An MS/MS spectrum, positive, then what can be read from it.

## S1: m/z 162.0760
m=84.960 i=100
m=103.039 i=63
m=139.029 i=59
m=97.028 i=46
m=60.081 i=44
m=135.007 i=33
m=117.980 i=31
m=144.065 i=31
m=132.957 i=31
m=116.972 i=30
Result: Tentative composition C6H12NO4+. Retention 0.2 min.

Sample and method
Instrument: Q Exactive
Run type: blank
Method: C18 RP-UHPLC positive mode, Q Exactive
Dataset: SEED Grants - - Urine
